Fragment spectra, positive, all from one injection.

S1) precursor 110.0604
strong (>30%): 110.0604 [C6H8NO+ precursor]
weak (<5%): 67.0421 80.0496 [C5H6N+] 82.0654 [C5H8N+]
-> C6H8NO+; most likely C6H7NO as [M+H]+. No structure assigned. (p = 0.86). It comes off at 6.0 min. Collision energy 30.
Possible structures for C6H7NO [M+H]+ (probability): Cn1cccc1C=O: 43% | 3-Hydroxy-2-methylpyridine, Cc1ncccc1O: 10% | 6-Methyl-3-hydroxypyridine, Cc1ccc(O)cn1: 3% | not listed: 44%

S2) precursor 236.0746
strong (>30%): 141.0009 [C6H5O2S+] 219.0483 [C12H11O2S+]
medium (5-30%): 58.0324 87.8853 88.0980 174.8913 197.8139 197.8326
-> Likely Diphenylsulfone, O=S(=O)(c1ccccc1)c1ccccc1 (C12H10O2S, [M+NH4]+). Likely class: Benzene and substituted derivatives. This scan alone may not settle the call. (p = 0.89). It comes off at 6.1 min. Collision energy 30.
Possible structures for C12H10O2S [M+NH4]+ (probability): Diphenylsulfone, O=S(=O)(c1ccccc1)c1ccccc1: 89% | not listed: 11%

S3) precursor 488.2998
strong (>30%): 488.2996 [C26H43NNaO6+ precursor]
weak (<5%): 122.0708 186.0592 351.3500 413.2668 [C24H38NaO4+] 431.2763 470.2880 [C26H41NNaO5+]
-> C26H43NNaO6+; most likely C26H43NO6 as [M+Na]+. No structure assigned. Likely class: Steroids and steroid derivatives. (p = 0.97). It comes off at 6.0 min. Collision energy 30.
Possible structures for C26H43NO6 [M+Na]+ (probability): CC(CCC(=O)NCC(=O)O)C1CCC2C3CC(O)C4CC(O)CCC4(C)C3CC(O)C12C: 8% | CC(CCC(=O)NCC(=O)O)C1CCC2C3(O)CCC4CC(O)CCC4(C)C3CC(O)C12C: 5% | not listed: 87%

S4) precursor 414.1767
strong (>30%): 76.0394 177.0553 [C10H9O3+] 339.2701
medium (5-30%): 81.0702 [C6H9+] 95.0858 [C7H11+] 107.0854 [C8H11+] 109.1010 [C8H13+] 121.1012 [C9H13+] 133.1012 [C10H13+] 135.1166 [C10H15+] 145.0286 [C9H5O2+] 147.1167 [C11H15+] 149.1327 [C11H17+] 158.0815 [C7H12NO3+] 161.1324 [C12H17+] 163.1490 [C12H19+] 175.1483 [C13H19+] 177.1282 [C12H17O+] 201.1646 [C15H21+] 211.1490 [C16H19+] 215.1807 [C16H23+] 321.2582
-> Ion formula probably C19H28NO9+. This scan alone may not settle the call. (p = 0.77). It comes off at 6.0 min. Collision energy 30.

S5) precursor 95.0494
strong (>30%): 67.0544 [C5H7+] 95.0496 [C6H7O+ precursor]
medium (5-30%): 53.0389 [C4H5+]
-> C6H7O+; most likely C6H6O as [M+H]+. No structure assigned. (p = 0.86). It comes off at 6.1 min. Collision energy 30.
Possible structures for C6H6O [M+H]+ (probability): Phenol, Oc1ccccc1: 41% | bicyclo[2.2.0]hex-5-en-2-one, O=C1CC2C=CC12: 4% | not listed: 55%

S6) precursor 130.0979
strong (>30%): 70.0654 [C4H8N+]
medium (5-30%): 71.0494 [C4H7O+] 111.9834 112.0874 [C5H10N3+] 130.0979 [C5H12N3O+ precursor]
-> C5H12N3O+; most likely C5H11N3O as [M+H]+. No structure assigned. (p = 0.88). It comes off at 6.0 min. Collision energy 30.
Possible structures for C5H11N3O [M+H]+ (probability): 4-guanidinobutanal, N=C(N)NCCCC=O: 23% | 2-hydroxypyrrolidine-1-carboximidamide, N=C(N)N1CCCC1O: 15% | not listed: 62%

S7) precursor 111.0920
strong (>30%): 111.0920 [C6H11N2+ precursor]
medium (5-30%): 70.0654 [C4H8N+]
-> Ion formula C6H11N2+; adduct and structure open. This scan alone may not settle the call. (p = 0.97). It comes off at 6.1 min. Collision energy 30.

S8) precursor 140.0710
strong (>30%): 140.0710 [C7H10NO2+ precursor]
weak (<5%): 63.9087 110.0602 [C6H8NO+] 122.0601 [C7H8NO+] 123.0685 [C7H9NO+•]
-> C7H10NO2+; most likely C7H9NO2 as [M+H]+. No structure assigned. (p = 0.82). It comes off at 6.1 min. Collision energy 30.

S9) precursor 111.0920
strong (>30%): 111.0920 [C6H11N2+ precursor]
medium (5-30%): 70.0654 [C4H8N+]
weak (<5%): 79.0444
-> Ion formula C6H11N2+; adduct and structure open. This scan alone may not settle the call. (p = 0.96). It comes off at 5.9 min. Collision energy 30.

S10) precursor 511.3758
strong (>30%): 337.2524 412.2836 [C23H40O6+•] 430.2957 [C26H40NO4+]
medium (5-30%): 69.0083 [C2HN2O+] 76.0396 [C2H6NO2+] 76.0725 83.8809 156.9392 270.7728 304.1723
-> C28H51N2O6+; most likely C28H47NO6 as [M+NH4]+. No structure assigned. This scan alone may not settle the call. (p = 0.78). It comes off at 6.0 min. Collision energy 30.
Possible structures for C28H47NO6 [M+NH4]+ (probability): CCOC(=O)CNC(=O)CCC(C)C1CCC2C3C(O)CC4CC(O)CCC4(C)C3CC(O)C12C: 29% | not listed: 71%

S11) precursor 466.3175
strong (>30%): 76.0395 [C2H6NO2+] 337.2530 [C24H33O+] 412.2859 [C26H38NO3+] 430.2966 [C26H40NO4+]
medium (5-30%): 95.0856 [C7H11+] 147.1172 [C11H15+] 158.0815 [C7H12NO3+] 159.1176 [C12H15+] 161.1328 [C12H17+] 173.1329 [C13H17+] 185.1334 [C14H17+] 199.1487 [C15H19+] 213.1648 [C16H21+] 319.2430 [C24H31+] 355.2641 [C24H35O2+] 448.3039
-> [M+H]+ of C26H43NO6; best candidate, uncertain: glycohyocholic acid, CC(CCC(=O)NCC(=O)O)C1CCC2C3C(O)C(O)C4CC(O)CCC4(C)C3CCC12C. Likely class: Steroids and steroid derivatives. (p = 0.69). It comes off at 6.0 min. Collision energy 30.
Possible structures for C26H43NO6 [M+H]+ (probability): glycohyocholic acid, CC(CCC(=O)NCC(=O)O)C1CCC2C3C(O)C(O)C4CC(O)CCC4(C)C3CCC12C: 69% | not listed: 31%

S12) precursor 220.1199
strong (>30%): 220.1199 [C10H14N5O+ precursor]
medium (5-30%): 148.0621 [C6H6N5+] 160.0625 [C7H6N5+] 202.1092 [C10H12N5+]
weak (<5%): 55.0281 55.0306 95.0493 [C6H7O+] 96.0525 105.0439 141.0011 142.0040 199.8965
-> Likely Zeatin, CC(=CCNc1nc[nH]c2ncnc1-2)CO or a close isomer (C10H13N5O, [M+H]+). Likely class: Imidazopyrimidines. (p = 0.70). It comes off at 6.0 min. Collision energy 30.
Possible structures for C10H13N5O [M+H]+ (probability): Zeatin, CC(=CCNc1nc[nH]c2ncnc1-2)CO: 28% | not listed: 72%

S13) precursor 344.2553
strong (>30%): 86.0966 [C5H12N+]
medium (5-30%): 72.0809 [C4H10N+] 185.1654 [C10H21N2O+] 199.1811 [C11H23N2O+] 213.1605 [C11H21N2O2+] 227.1757 [C12H23N2O2+] 231.1715 [C11H23N2O3+]
weak (<5%): 163.0398 [C9H7O3+]
-> [M+H]+ of C17H33N3O4; a weak lead is Val-Leu-Ile, CCC(C)C(NC(=O)C(CC(C)C)NC(=O)C(N)C(C)C)C(=O)O or something close to it. Likely class: Polypeptides. (p = 0.51). It comes off at 6.0 min. Collision energy 30.

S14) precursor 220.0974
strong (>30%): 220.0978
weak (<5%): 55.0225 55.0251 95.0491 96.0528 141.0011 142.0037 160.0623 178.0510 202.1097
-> Ion formula probably C12H14NO3+. It comes off at 6.1 min. Collision energy 30.

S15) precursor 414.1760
strong (>30%): 147.0446 [C9H7O2+] 177.0553 [C10H9O3+] 208.0979 [C11H14NO3+] 339.2701
medium (5-30%): 76.0397 81.0703 [C6H9+] 107.0854 [C8H11+] 109.1013 [C8H13+] 133.1010 [C10H13+] 135.1171 [C10H15+] 147.1167 [C11H15+] 158.0815 [C7H12NO3+] 161.1325 [C12H17+] 175.1488 [C13H19+] 201.1635 [C15H21+] 213.1644 [C16H21+] 215.1794 [C16H23+] 229.1957 [C17H25+] 321.2574
weak (<5%): 93.0698 [C7H9+] 121.1015 [C9H13+] 159.1169 [C12H15+]
-> Ion formula probably C19H28NO9+. This scan alone may not settle the call. (p = 0.78). It comes off at 6.1 min. Collision energy 30.

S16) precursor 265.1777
strong (>30%): 59.0608 [C2H7N2+] 165.1141 [C8H13N4+] 206.1405 [C10H16N5+] 207.1247 [C10H15N4O+]
medium (5-30%): 124.0872 [C6H10N3+] 148.0876 [C8H10N3+] 166.0982 [C8H12N3O+]
-> Ion formula probably C12H21N6O+. This ion alone may not settle the call. (p = 0.76). It comes off at 6.0 min. Collision energy 30.

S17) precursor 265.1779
strong (>30%): 59.0607 [C2H7N2+] 130.0502 206.1405 [C10H16N5+] 207.1247 [C10H15N4O+]
medium (5-30%): 83.0605 [C4H7N2+] 84.0446 [C4H6NO+] 91.0543 [C7H7+] 124.0876 [C6H10N3+] 129.0660 136.0759 [C8H10NO+] 147.0769 148.0877 [C8H10N3+] 165.1141 [C8H13N4+] 166.0982 [C8H12N3O+]
-> Ion formula C12H21N6O+; adduct and structure open. This ion alone may not settle the call. (p = 0.95). It comes off at 6.0 min. Collision energy 30.

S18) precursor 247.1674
strong (>30%): 124.0873 [C6H10N3+]
-> Ion formula probably C12H19N6+. (p = 0.74). It comes off at 6.0 min. Collision energy 30.

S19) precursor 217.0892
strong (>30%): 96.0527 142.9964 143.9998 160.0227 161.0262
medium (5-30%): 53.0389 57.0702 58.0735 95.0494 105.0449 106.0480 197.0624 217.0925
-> Reads as magnesium adduct ion (MgC4H16N3O4Na+). (p = 0.55). It comes off at 6.0 min. Collision energy 30.

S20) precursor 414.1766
strong (>30%): 76.0394 177.0550 [C10H9O3+] 339.2690
medium (5-30%): 81.0700 [C6H9+] 95.0856 [C7H11+] 107.0854 [C8H11+] 119.0861 [C9H11+] 121.1012 [C9H13+] 135.1171 [C10H15+] 147.1176 [C11H15+] 158.0813 [C7H12NO3+] 161.1327 [C12H17+] 163.1125 [C11H15O+] 175.1484 [C13H19+] 177.1283 [C12H17O+] 201.1644 [C15H21+] 211.1495 [C16H19+] 215.1801 [C16H23+] 243.1764 321.2587
weak (<5%): 145.0286 [C9H5O2+] 189.1640 [C14H21+]
-> Ion formula probably C19H28NO9+. This scan alone may not settle the call. (p = 0.78). It comes off at 6.0 min. Collision energy 30.

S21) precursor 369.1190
strong (>30%): 177.0551 [C10H9O3+]
medium (5-30%): 145.0289 [C9H5O2+]
weak (<5%): 197.2219
-> Likely 3-O-Feruloylquinic acid, COc1cc(C=CC(=O)OC2CC(O)(C(=O)O)CC(O)C2O)ccc1O or a close isomer (C17H20O9, [M+H]+). (p = 0.84). It comes off at 6.1 min. Collision energy 30.
Possible structures for C17H20O9 [M+H]+ (probability): 3-O-Feruloylquinic acid, COc1cc(C=CC(=O)OC2CC(O)(C(=O)O)CC(O)C2O)ccc1O: 48% | COc1cc(C=CC(=O)OC2CC(O)(OC=O)CC(O)C2O)ccc1O: 5% | 4-Feruloylquinic acid, COc1cc(C=CC(=O)OC2C(O)CC(O)(C(=O)O)CC2O)ccc1O: 5% | COc1ccc(C=CC(=O)OC2CC(O)(C(=O)O)CC(O)C2O)cc1O: 4% | COC(=O)C1OCC(OC(=O)C=Cc2ccc(O)c(OC)c2)C(O)C1O: 3% | not listed: 35%

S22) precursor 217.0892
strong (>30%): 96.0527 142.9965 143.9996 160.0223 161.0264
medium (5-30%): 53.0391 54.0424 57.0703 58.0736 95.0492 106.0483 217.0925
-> Reads as magnesium adduct ion (MgC4H16N3O4Na+). (p = 0.55). It comes off at 6.0 min. Collision energy 30.

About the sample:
Sample origin: Homo sapiens
Mass spectrometer: Thermo Q Exactive Plus Orbitrap
This injection: time: time point 9; material: jejunum lumen supernatant; method: HILIC, positive mode; factor: Time point 9
Dataset: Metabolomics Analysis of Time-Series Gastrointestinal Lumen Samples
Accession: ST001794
